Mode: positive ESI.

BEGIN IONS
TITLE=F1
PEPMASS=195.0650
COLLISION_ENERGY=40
75.0442 125 C3H7O2+
89.0594 70
120.0559 48
121.0645 129 C8H9O+ (C2H2O3 lost)
133.0282 78 C8H5O2+ (C2H6O2 lost)
135.0430 90
138.0671 101 C8H10O2+•
163.0390 999 C9H7O3+ (CH4O lost)
163.0751 976
163.1046 85
164.0429 77
164.0767 70
177.0907 303
177.1627 54
END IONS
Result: [M+H]+ of C10H10O4; best candidate, uncertain: Dimethyl phthalate, COC(=O)c1ccccc1C(=O)OC. The spectrum may be mixed. Eluted at 0.2 min.
Possible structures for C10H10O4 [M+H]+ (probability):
  Dimethyl phthalate, COC(=O)c1ccccc1C(=O)OC, p=0.61
  3,3-dimethoxy-2-benzofuran-1-one, COC1(OC)OC(=O)c2ccccc21, p=0.04
  COC(=O)C1=CC=CC(=C=O)C1OC, p=0.03
  something else, p=0.32

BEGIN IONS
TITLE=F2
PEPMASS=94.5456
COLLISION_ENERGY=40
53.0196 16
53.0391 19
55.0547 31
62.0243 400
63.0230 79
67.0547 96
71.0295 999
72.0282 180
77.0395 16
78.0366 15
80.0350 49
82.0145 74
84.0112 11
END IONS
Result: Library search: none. Formula: undetermined. The spectrum may be mixed. Eluted at 0.1 min.

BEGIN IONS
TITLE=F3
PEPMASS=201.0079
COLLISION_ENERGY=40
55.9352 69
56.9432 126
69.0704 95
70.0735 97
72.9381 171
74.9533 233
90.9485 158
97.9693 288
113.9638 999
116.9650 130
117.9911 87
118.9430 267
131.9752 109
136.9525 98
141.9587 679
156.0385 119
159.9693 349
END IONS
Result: Reads as inorganic or metal-containing ion. Eluted at 0.1 min.

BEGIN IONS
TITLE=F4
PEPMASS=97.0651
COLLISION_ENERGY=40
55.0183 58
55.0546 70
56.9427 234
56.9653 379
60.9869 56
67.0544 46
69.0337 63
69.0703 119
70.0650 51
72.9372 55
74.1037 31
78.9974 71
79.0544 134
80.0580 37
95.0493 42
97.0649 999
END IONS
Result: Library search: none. Formula: undetermined. Mass differences fit H2O to 79.0544, CO to 69.0703, C2H4 to 69.0337, C2H2O to 55.0546. By mass alone: 95.0493 C6H7O+, 79.0544 C6H7+, 69.0703 C5H9+, 69.0337 C4H5O+, 67.0544 C5H7+, 55.0546 C4H7+, 55.0183 C3H3O+. Eluted at 0.1 min.

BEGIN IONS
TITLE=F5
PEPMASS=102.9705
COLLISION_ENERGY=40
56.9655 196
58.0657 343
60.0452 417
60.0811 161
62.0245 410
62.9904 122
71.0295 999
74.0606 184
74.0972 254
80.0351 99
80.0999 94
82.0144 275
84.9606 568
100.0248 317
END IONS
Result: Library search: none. Formula: undetermined. Mass differences fit H2O to 84.9606. The spectrum may be mixed. Eluted at 0.2 min.

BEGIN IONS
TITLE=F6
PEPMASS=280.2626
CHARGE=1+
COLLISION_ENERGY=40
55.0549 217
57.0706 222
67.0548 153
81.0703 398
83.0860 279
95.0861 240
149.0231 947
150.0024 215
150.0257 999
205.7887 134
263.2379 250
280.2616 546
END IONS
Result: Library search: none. Formula: undetermined. Mass differences fit NH3 to 263.2379. By mass alone: 95.0861 C7H11+, 83.0860 C6H11+, 81.0703 C6H9+, 67.0548 C5H7+. Eluted at 0.1 min.

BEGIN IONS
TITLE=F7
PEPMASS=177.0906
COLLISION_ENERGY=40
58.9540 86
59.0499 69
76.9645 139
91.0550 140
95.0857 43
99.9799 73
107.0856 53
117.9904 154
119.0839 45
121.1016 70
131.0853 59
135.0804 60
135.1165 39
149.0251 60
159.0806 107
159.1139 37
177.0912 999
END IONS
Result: The ion is C11H13O2+. Eluted at 0.1 min.

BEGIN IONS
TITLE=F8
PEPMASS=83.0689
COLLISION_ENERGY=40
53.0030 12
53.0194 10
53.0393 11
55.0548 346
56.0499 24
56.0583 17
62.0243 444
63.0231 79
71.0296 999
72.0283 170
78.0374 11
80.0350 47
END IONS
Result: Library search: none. Formula: undetermined. The spectrum may be mixed. Eluted at 0.2 min.

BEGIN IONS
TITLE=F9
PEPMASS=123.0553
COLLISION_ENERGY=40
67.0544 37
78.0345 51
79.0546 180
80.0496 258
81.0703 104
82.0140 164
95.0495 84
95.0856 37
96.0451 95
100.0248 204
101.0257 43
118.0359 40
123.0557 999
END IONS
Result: [M+H]+ of C6H6N2O; probably Nicotinamide, NC(=O)c1cccnc1 or a near isomer. The spectrum may be mixed. Eluted at 0.1 min.

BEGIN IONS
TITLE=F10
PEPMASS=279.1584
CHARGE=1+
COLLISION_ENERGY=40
57.0704 88 C4H9+
63.0706 14
69.0703 15
80.0585 13
81.0705 13
95.0860 22
97.1005 15
121.0286 24
149.0231 999 C8H5O3+
149.0456 12
150.0265 63
245.2250 15
263.2356 18
END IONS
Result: C16H23O4+; most likely C16H22O4 as [M+H]+. No structure assigned. Eluted at 0.1 min.
Possible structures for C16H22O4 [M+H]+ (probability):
  Dibutyl phthalate, CCCCOC(=O)c1ccccc1C(=O)OCCCC, p=0.30
  Diisobutyl phthalate, CC(C)COC(=O)c1ccccc1C(=O)OCC(C)C, p=0.08
  something else, p=0.62

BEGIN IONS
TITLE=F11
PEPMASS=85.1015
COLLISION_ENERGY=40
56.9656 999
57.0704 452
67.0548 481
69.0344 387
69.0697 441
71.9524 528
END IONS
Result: Ion formula probably C6H13+. The spectrum may be mixed. Eluted at 0.1 min.

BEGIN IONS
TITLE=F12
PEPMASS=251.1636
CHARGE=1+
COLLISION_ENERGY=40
68.9825 122
98.9844 578
105.0339 267 C7H5O+
115.0753 97 C6H11O2+
120.0570 999 C8H8O+•
121.0624 113
152.0466 665 C8H8O3+•
162.1008 154
163.0763 285 C10H11O2+ (C5H12O lost)
178.0992 243 C11H14O2+•
208.9558 423
251.1645 233 C15H23O3+ precursor
END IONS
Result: Ion formula probably C15H23O3+. Eluted at 0.1 min.

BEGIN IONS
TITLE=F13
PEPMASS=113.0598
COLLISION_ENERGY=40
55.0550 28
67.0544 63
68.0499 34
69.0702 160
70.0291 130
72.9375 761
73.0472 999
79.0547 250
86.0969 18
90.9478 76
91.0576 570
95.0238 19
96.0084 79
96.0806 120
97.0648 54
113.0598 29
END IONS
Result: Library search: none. Formula: undetermined. By mass alone: 97.0648 C6H9O+, 79.0547 C6H7+, 70.0291 C3H4NO+, 69.0702 C5H9+, 67.0544 C5H7+. The spectrum may be mixed. Eluted at 0.1 min.

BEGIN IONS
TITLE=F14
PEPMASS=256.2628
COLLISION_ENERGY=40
57.0706 99 C4H9+
69.0705 31 C5H9+
71.0857 32 C5H11+
84.0914 31
88.0762 99 C4H10NO+
102.0918 67 C5H12NO+
125.0474 35
232.9292 37
256.2629 999 C16H34NO+ precursor
END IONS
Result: C16H34NO+; most likely C16H33NO as [M+H]+. No structure assigned. Likely class: Organonitrogen compounds. Eluted at 0.1 min.
Possible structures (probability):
  4-Dodecylmorpholine, CCCCCCCCCCCCN1CCOCC1 as [M+H]+, p=0.27
  Lauryldiethanolamine, CCCCCCCCCCCCN(CCO)CCO as [M+H-H2O]+, p=0.13
  something else, p=0.60

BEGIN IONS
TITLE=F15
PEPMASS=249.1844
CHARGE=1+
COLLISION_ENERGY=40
52.0444 28
68.0145 35
79.0550 37
84.9598 46
117.0704 54 C9H9+
118.0776 178 C9H10+•
133.0648 128 C9H9O+
133.1032 35
150.0679 78
160.1267 53
161.0960 999 C11H13O+ (C5H12O lost)
161.1245 37
162.0993 85
176.1192 112 C12H16O+•
249.1882 147 C16H25O2+ precursor
END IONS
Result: C16H25O2+; most likely C16H24O2 as [M+H]+. No structure assigned. Eluted at 0.2 min.

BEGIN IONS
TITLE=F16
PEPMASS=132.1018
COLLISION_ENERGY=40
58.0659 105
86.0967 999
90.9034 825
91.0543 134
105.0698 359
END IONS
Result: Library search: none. Formula: undetermined. Mass differences fit CH2O2 to 86.0967. By mass alone: 86.0967 C5H12N+. Eluted at 0.1 min.

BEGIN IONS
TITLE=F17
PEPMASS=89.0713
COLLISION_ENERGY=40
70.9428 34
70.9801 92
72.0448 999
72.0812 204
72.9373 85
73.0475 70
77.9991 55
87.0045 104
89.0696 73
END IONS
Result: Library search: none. Formula: undetermined. Mass differences fit NH3 to 72.0448. By mass alone: 72.0448 C3H6NO+. The spectrum may be mixed. Eluted at 0.1 min.

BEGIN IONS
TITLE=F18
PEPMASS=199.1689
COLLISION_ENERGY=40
55.0547 201 C4H7+
69.0703 999 C5H9+
71.8774 56
74.0963 125
81.0693 83 C6H9+
83.0859 69 C6H11+
84.9601 67
111.1169 556 C8H15+ (C4H8O2 lost)
154.0417 497
END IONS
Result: C12H23O2+; most likely C12H22O2 as [M+H]+. No structure assigned. Eluted at 0.1 min.

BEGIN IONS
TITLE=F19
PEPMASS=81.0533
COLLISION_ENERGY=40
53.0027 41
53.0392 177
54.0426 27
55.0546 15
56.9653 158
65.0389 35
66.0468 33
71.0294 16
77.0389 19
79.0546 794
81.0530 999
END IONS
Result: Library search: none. Formula: undetermined. The spectrum may be mixed. Eluted at 0.1 min.

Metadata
Organism or sample type: Homo sapiens
Instrument: Thermo Q Exactive HF-X Orbitrap
Study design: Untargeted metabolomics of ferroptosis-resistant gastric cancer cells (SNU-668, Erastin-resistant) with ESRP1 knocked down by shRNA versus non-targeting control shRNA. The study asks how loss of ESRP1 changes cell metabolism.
Genotype: ESRP1 knockdown (shRNA)
Strain: SNU-668 Erastin-resistant
Method: positive ion mode
Material: gastric cancer cells
Run details: treatment: Knockout
Data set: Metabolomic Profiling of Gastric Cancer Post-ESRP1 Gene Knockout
